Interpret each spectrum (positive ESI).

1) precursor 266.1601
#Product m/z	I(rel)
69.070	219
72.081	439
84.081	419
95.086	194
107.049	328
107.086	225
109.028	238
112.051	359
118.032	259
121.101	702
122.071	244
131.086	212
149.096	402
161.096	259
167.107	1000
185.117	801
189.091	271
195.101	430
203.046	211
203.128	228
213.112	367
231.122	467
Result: Ion formula probably C11H24NO6+. This scan alone may not settle the call. Retention time: 2.2 min.
Peaks: 69.070: C5H9+ | 95.086: C7H11+ | 107.049: C7H7O+ | 107.086: C8H11+ | 109.028: C6H5O2+ | 131.086: C10H11+ | 149.096: C10H13O+ | 167.107: C10H15O2+ | 185.117: C10H17O3+ | 195.101: C11H15O3+ | 203.128: C10H19O4+ | 213.112: C11H17O4+ | 231.122: C11H19O5+

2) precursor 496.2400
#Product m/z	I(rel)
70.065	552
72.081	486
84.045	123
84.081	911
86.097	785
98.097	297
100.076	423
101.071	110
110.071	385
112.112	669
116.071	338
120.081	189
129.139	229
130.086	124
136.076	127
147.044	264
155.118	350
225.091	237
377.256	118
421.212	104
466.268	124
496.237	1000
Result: Ion C20H35N5NaO8+, likely [M+Na]+ of C20H35N5O8; structure open. This ion alone may not settle the call. Retention time: 1.9 min.
Peaks: 70.065: C4H8N+ | 72.081: C4H10N+ | 84.045: C4H6NO+ | 84.081: C5H10N+ | 86.097: C5H12N+ | 98.097: C6H12N+ | 100.076: C5H10NO+ | 101.071: C4H9N2O+ | 110.071: C5H8N3+ | 112.112: C7H14N+ | 116.071: C5H10NO2+ | 120.081: C8H10N+ | 129.139: C7H17N2+ | 130.086: C6H12NO2+ | 136.076: C8H10NO+ | 147.044: C9H7O2+ | 155.118: C8H15N2O+ | 225.091: C15H13O2+ | 421.212: C20H29N4O6+ | 496.237: precursor

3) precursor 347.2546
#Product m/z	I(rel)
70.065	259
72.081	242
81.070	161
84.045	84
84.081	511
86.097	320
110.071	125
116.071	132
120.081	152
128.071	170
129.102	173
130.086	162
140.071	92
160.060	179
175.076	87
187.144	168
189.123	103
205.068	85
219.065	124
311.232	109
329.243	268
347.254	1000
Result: Losses from the precursor: H2O to 329.243, 2 H2O to 311.232. Candidate ion formulas, none certain: C17H35N2O5+, score 0.88. The first would be C17H34N2O5 as [M+H]+. Assuming C17H35N2O5+: peaks explained: 329.243 C17H33N2O4+, 311.232 C17H31N2O3+, 189.123 C8H17N2O3+, 187.144 C9H19N2O2+, 175.076 C11H11O2+, 160.060 C6H10NO4+, 140.071 C7H10NO2+, 130.086 C6H12NO2+, 129.102 C6H13N2O+, 128.071 C6H10NO2+, 120.081 C8H10N+, 116.071 C5H10NO2+, 86.097 C5H12N+, 84.081 C5H10N+, 84.045 C4H6NO+, 81.070 C6H9+, 72.081 C4H10N+, 70.065 C4H8N+. Retention time: 2.1 min.

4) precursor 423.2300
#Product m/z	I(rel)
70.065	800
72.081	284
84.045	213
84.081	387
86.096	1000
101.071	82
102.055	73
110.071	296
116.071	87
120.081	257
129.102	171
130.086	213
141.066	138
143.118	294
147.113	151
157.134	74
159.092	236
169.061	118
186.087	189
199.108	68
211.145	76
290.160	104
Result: Small ions: 120.081 C8H10N+, 116.071 C5H10NO2+, 102.055 C4H8NO2+, 101.071 C4H9N2O+, 86.096 C5H12N+, 84.081 C5H10N+, 84.045 C4H6NO+, 72.081 C4H10N+, 70.065 C4H8N+. Often a marker: 120.081 (phenylalanine immonium), 86.096 (leucine or isoleucine immonium), 84.081 (lysine or pipecolate immonium); isomers are possible. Candidate ion formulas, none certain: C22H35N2O4S+, score 0.20. Retention time: 2.3 min.

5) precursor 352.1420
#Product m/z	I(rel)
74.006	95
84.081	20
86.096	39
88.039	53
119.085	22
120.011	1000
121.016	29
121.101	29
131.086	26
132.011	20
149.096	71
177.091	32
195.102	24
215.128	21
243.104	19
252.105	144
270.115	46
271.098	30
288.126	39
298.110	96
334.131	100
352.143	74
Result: Ion C14H26NO7S+, likely [M+H]+ of C14H25NO7S; structure open. Class: Carboxylic acids and derivatives. Retention time: 2.0 min.
Peaks: 74.006: C2H4NS+ | 88.039: C3H6NO2+ | 120.011: C3H6NO2S+ | 149.096: C10H13O+ | 252.105: C13H18NO2S+ | 270.115: C13H20NO3S+ | 298.110: C14H20NO4S+ | 334.131: C14H24NO6S+ | 352.143: precursor

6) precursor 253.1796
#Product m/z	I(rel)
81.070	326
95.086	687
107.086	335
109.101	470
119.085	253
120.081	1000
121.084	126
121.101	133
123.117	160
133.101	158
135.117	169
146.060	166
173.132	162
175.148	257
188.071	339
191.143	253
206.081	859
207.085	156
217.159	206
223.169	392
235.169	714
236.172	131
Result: Losses from the precursor: H2O to 235.169, CH2O to 223.169, 2 H2O to 217.159. Small ions: 135.117 C10H15+, 133.101 C10H13+, 123.117 C9H15+, 119.085 C9H11+, 109.101 C8H13+, 107.086 C8H11+, 95.086 C7H11+, 81.070 C6H9+. Retention time: 2.1 min.

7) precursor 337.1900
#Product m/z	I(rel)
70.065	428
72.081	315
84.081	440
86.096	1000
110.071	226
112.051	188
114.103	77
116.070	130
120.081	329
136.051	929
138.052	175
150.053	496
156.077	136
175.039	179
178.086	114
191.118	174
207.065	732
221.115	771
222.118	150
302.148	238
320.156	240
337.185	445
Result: Ion formula probably C21H25N2O2+. Retention time: 2.2 min.
Peaks: 70.065: C4H8N+ | 72.081: C4H10N+ | 84.081: C5H10N+ | 86.096: C5H12N+ | 116.070: C5H10NO2+ | 120.081: C8H10N+ | 178.086: C10H12NO2+ | 191.118: C11H15N2O+

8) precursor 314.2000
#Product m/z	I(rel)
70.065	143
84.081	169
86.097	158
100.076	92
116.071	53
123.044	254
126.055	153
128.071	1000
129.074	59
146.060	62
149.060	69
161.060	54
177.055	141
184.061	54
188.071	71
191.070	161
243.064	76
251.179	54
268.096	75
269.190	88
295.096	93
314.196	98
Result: Small ions: 86.097 C5H12N+, 84.081 C5H10N+, 70.065 C4H8N+. Often a marker: 86.097 (leucine or isoleucine immonium), 84.081 (lysine or pipecolate immonium); isomers are possible. Retention time: 2.2 min.

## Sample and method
Source: Mus musculus
Mass spectrometer: Q Exactive
Preparation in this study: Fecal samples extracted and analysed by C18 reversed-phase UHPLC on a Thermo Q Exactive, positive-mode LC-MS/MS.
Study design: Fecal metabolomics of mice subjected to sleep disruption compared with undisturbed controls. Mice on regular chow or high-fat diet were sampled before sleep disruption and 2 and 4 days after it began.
Sample: strain: C57BL/6N; treatment: sleep disruption; medium: regular chow diet; material: feces; time: before sleep disruption; method: C18 RP UHPLC, Q Exactive, positive mode; latitude and longitude as deposited: 42.06 N, 87.67 W
Data set: ONR MouseStudy
Tags: Sleep Disruption
